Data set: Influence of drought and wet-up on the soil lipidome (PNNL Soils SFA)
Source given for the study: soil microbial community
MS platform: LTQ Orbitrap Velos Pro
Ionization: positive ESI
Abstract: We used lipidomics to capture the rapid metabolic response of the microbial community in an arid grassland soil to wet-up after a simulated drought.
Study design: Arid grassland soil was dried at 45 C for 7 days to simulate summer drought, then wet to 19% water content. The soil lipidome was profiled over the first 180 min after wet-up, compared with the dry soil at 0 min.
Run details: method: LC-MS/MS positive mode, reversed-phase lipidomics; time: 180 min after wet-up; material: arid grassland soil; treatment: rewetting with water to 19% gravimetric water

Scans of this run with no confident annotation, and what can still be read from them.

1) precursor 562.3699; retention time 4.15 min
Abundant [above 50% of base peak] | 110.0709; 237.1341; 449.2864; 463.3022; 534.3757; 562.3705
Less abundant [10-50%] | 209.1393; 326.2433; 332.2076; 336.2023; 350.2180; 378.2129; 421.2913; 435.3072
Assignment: Likely formula C28H47N7O5 ([M+H]+, ion C28H48N7O5+). Likely class: Carboxylic acids and derivatives. Confidence 0.80.
Fragment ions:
562.3705: C28H48N7O5+ (precursor)
534.3757: C27H48N7O4+ loss of CO
463.3022: C23H39N6O4+ loss of C5H9NO
449.2864: C22H37N6O4+ loss of C6H11NO
435.3072: C22H39N6O3+ loss of C6H9NO2
421.2913: C21H37N6O3+ loss of C7H11NO2
378.2129: C18H28N5O4+ loss of C10H20N2O
350.2180: C17H28N5O3+
336.2023: C16H26N5O3+
332.2076: C17H26N5O2+
326.2433: C17H32N3O3+
237.1341: C11H17N4O2+
209.1393: C10H17N4O+
110.0709: C5H8N3+

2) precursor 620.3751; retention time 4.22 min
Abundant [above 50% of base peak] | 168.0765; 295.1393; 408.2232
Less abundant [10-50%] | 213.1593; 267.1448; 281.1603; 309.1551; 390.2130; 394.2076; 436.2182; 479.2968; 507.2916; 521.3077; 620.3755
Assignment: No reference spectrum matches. No confident formula. Fragments with one fitting formula: 168.0765 C7H10N3O2+.

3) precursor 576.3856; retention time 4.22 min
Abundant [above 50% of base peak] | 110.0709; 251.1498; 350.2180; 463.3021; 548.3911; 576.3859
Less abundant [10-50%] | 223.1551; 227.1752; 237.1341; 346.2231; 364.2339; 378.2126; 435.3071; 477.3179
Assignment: Likely formula C29H49N7O5 ([M+H]+, ion C29H50N7O5+). Confidence 0.88.
Fragment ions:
576.3859: C29H50N7O5+ (precursor)
548.3911: C28H50N7O4+ loss of CO
477.3179: C24H41N6O4+ loss of C5H9NO
463.3021: C23H39N6O4+ loss of C6H11NO
435.3071: C22H39N6O3+ loss of C7H11NO2
378.2126: C18H28N5O4+ loss of C11H22N2O
364.2339: C18H30N5O3+
350.2180: C17H28N5O3+
346.2231: C18H28N5O2+
251.1498: C12H19N4O2+
237.1341: C11H17N4O2+
227.1752: C12H23N2O2+
223.1551: C11H19N4O+
110.0709: C5H8N3+

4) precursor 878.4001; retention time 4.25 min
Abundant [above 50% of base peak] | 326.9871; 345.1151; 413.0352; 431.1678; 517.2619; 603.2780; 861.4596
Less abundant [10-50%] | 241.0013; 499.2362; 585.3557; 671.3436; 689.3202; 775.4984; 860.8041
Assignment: Best ion formula, uncertain: C40H64NO20+. Another ion of the same compound would help confirm this. Confidence 0.77.
Fragment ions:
689.3202: C29H53O18+ loss of C11H11NO2
585.3557: C38H49O5+
517.2619: C25H41O11+
499.2362: C21H39O13+
431.1678: C23H27O8+
413.0352: C16H13O13+
345.1151: C25H15NO+•

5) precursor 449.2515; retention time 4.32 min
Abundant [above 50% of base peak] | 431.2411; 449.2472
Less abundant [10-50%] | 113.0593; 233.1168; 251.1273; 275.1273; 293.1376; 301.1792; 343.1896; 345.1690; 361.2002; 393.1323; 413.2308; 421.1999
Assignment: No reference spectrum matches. No confident formula. Precursor loses H2O to 431.2411, 2 H2O to 413.2308. Fragments with one fitting formula: 113.0593 C6H9O2+.

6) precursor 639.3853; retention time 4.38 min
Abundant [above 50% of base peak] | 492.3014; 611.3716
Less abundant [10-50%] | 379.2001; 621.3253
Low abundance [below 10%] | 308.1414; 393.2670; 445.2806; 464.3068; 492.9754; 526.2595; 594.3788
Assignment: Best ion formula, uncertain: C34H51N6O6+. This scan alone may not settle the call. Confidence 0.81.
Fragment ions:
492.3014: C33H38N3O+ loss of CH13N3O5
379.2001: C23H27N2O3+

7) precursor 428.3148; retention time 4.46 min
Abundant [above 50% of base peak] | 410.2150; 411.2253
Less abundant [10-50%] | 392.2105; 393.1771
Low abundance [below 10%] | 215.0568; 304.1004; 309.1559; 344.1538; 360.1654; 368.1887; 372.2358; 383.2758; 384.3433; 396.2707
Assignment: Best ion formula, uncertain: C27H42NO3+. This scan alone may not settle the call. Some main peaks are unassigned, so the spectrum may be mixed.

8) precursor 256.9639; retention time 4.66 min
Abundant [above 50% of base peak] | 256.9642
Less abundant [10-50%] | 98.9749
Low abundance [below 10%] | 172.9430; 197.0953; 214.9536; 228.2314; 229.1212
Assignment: Likely inorganic or metal-containing ion. Confidence 0.80.

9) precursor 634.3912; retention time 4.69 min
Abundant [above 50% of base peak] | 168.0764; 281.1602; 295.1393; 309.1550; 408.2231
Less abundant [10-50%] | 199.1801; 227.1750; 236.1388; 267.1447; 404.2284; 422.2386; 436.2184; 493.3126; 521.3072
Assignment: Likely formula C31H51N7O7 ([M+H]+, ion C31H52N7O7+). Confidence 0.71.
Fragment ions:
521.3072: C25H41N6O6+ loss of C6H11NO
493.3126: C24H41N6O5+ loss of C7H11NO2
436.2184: C20H30N5O6+ loss of C11H22N2O
422.2386: C20H32N5O5+
408.2231: C19H30N5O5+
404.2284: C20H30N5O4+
309.1550: C14H21N4O4+
295.1393: C13H19N4O4+
281.1602: C13H21N4O3+
267.1447: C12H19N4O3+
236.1388: C12H18N3O2+
227.1750: C12H23N2O2+
199.1801: C11H23N2O+
168.0764: C7H10N3O2+

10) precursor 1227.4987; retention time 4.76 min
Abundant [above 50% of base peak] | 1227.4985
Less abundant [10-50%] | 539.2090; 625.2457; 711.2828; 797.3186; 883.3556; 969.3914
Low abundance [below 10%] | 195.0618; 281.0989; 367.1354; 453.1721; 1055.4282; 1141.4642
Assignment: Best ion formula, uncertain: C56H84NaO28+. Another ion of the same compound would help confirm this. Confidence 0.67.
Fragment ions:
1227.4985: C56H84NaO28+ (precursor)
453.1721: C20H30NaO10+
367.1354: C16H24NaO8+
281.0989: C12H18NaO6+
195.0618: C8H12NaO4+

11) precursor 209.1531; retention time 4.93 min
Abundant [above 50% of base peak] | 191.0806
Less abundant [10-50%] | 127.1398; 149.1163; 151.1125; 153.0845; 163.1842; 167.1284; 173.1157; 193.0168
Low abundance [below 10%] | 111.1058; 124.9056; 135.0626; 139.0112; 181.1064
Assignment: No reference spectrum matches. No confident formula.

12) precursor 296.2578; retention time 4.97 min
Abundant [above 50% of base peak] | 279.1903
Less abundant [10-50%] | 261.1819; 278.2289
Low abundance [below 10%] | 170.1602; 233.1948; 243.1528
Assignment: The ion is C18H34NO2+. This scan alone may not settle the call. Some main peaks are unassigned, so the spectrum may be mixed.

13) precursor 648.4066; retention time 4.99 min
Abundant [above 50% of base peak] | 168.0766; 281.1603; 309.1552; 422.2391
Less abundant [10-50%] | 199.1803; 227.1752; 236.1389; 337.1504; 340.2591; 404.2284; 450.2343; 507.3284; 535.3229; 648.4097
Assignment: Best ion formula, uncertain: C32H54N7O7+. Confidence 0.56.
Fragment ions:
648.4097: C32H54N7O7+ (precursor)
535.3229: C26H43N6O6+ loss of C6H11NO
450.2343: C21H32N5O6+ loss of C11H22N2O
422.2391: C20H32N5O5+
404.2284: C20H30N5O4+
340.2591: C18H34N3O3+
337.1504: C15H21N4O5+
309.1552: C14H21N4O4+
281.1603: C13H21N4O3+
236.1389: C12H18N3O2+
227.1752: C12H23N2O2+
199.1803: C11H23N2O+
168.0766: C7H10N3O2+

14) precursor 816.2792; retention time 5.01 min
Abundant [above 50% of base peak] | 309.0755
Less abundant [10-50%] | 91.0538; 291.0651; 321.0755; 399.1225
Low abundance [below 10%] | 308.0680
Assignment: Best ion formula, uncertain: C50H42NO10+. Confidence 0.67.
Fragment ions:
399.1225: C25H19O5+
321.0755: C19H13O5+
309.0755: C18H13O5+
291.0651: C18H11O4+
91.0538: C7H7+
Chance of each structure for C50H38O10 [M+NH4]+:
O=C(Cc1ccccc1)Oc1c(OC(=O)Cc2ccccc2)c(-c2ccc(O)cc2)c(OC(=O)Cc2ccccc2)c(OC(=O)Cc2ccccc2)c1-c1ccc(O)cc1: 0.45
not listed: 0.55

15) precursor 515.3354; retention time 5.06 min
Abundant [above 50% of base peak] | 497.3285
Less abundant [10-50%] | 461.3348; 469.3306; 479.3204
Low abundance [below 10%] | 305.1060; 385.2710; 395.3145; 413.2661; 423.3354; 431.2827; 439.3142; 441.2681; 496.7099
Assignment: Best ion formula, uncertain: C31H47O6+.

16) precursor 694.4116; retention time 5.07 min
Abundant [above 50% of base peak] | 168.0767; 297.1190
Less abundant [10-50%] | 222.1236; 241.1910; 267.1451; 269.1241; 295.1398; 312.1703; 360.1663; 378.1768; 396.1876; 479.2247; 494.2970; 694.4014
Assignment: Best ion formula, uncertain: C33H56N7O9+. Confidence 0.51.
Fragment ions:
494.2970: C24H40N5O6+
396.1876: C17H26N5O6+
378.1768: C17H24N5O5+
360.1663: C17H22N5O4+
312.1703: C18H22N3O2+
297.1190: C12H17N4O5+
295.1398: C13H19N4O4+
269.1241: C11H17N4O4+
267.1451: C12H19N4O3+
241.1910: C13H25N2O2+
222.1236: C11H16N3O2+
168.0767: C7H10N3O2+

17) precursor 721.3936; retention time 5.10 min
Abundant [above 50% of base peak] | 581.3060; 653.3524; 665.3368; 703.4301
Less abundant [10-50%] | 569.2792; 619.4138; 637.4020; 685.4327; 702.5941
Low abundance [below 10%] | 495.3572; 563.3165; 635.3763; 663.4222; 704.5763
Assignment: Best ion formula, uncertain: C43H53N4O6+. This scan alone may not settle the call.

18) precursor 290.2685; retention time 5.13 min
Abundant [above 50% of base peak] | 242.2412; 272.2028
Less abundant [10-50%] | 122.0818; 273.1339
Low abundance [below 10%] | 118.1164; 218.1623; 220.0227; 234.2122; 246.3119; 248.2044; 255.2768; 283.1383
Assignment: Best ion formula, uncertain: C16H36NO3+. This scan alone may not settle the call. Some main peaks are unassigned, so the spectrum may be mixed.

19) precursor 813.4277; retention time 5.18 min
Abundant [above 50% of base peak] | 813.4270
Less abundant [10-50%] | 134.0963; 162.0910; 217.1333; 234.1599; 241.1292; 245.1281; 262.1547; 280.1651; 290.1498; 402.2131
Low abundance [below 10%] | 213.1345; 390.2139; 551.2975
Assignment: Best ion formula, uncertain: C43H57N8O8+. Confidence 0.54.
Fragment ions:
813.4270: C43H57N8O8+ (precursor)
402.2131: C20H28N5O4+
290.1498: C15H20N3O3+
280.1651: C14H22N3O3+
262.1547: C14H20N3O2+
245.1281: C14H17N2O2+
241.1292: C10H17N4O3+
234.1599: C13H20N3O+
217.1333: C13H17N2O+
213.1345: C9H17N4O2+
162.0910: C10H12NO+
134.0963: C9H12N+

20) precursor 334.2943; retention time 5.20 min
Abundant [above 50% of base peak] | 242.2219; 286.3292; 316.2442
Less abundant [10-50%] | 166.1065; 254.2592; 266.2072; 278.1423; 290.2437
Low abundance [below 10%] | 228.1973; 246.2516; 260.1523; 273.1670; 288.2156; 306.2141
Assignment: Best ion formula, uncertain: C18H40NO4+. This scan alone may not settle the call.

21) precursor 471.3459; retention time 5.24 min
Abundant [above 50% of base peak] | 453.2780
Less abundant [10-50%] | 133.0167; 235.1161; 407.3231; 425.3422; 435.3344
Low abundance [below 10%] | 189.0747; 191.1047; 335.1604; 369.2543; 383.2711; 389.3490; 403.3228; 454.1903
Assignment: Best ion formula, uncertain: C30H47O4+. Some main peaks are unassigned, so the spectrum may be mixed.

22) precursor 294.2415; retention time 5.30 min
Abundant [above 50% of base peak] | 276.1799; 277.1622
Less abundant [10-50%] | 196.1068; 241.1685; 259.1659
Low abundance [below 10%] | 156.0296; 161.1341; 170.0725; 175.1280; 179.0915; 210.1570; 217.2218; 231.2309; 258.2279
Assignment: The ion is C18H32NO2+. This scan alone may not settle the call. Some main peaks are unassigned, so the spectrum may be mixed.

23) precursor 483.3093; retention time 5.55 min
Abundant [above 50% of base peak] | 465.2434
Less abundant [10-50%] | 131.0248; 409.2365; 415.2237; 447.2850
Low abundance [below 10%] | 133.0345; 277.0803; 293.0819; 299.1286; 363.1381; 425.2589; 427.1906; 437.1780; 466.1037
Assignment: The ion is C30H43O5+. This scan alone may not settle the call. Some main peaks are unassigned, so the spectrum may be mixed.

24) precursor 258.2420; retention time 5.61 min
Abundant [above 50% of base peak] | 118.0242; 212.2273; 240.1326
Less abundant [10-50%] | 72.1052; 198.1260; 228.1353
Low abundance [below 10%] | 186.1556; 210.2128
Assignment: The ion is C15H32NO2+. Some main peaks are unassigned, so the spectrum may be mixed.

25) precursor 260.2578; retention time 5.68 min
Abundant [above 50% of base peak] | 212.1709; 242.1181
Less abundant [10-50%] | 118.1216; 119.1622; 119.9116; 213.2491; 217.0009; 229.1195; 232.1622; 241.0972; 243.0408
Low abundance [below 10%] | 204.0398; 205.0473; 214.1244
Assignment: Best ion formula, uncertain: C15H34NO2+. Some main peaks are unassigned, so the spectrum may be mixed.

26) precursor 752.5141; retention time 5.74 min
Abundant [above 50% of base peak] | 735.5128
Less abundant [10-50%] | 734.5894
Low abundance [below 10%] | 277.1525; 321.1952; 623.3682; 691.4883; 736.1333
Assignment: The ion is C38H74NO13+. This scan alone may not settle the call. Confidence 0.95.

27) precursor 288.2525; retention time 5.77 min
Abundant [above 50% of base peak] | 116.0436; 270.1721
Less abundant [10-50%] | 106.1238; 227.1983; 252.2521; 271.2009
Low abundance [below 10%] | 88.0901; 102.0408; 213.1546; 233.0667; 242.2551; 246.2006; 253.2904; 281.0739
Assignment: Best ion formula, uncertain: C16H34NO3+. Some main peaks are unassigned, so the spectrum may be mixed.

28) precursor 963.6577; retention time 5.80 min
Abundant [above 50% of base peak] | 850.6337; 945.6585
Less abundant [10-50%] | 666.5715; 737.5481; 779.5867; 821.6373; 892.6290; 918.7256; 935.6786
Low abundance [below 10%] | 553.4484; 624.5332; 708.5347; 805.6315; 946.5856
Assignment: Best ion formula, uncertain: C48H87N10O10+. Another ion of the same compound would help confirm this. Confidence 0.53.
Fragment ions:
821.6373: C47H81N8O4+ loss of CH6N2O6
624.5332: C41H70NO3+
553.4484: C23H57N10O5+

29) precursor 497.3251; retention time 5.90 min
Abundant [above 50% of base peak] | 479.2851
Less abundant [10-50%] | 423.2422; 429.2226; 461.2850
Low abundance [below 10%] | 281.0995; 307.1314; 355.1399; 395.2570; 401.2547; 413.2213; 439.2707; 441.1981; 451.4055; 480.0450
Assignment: The ion is C31H45O5+. This scan alone may not settle the call. Some main peaks are unassigned, so the spectrum may be mixed.
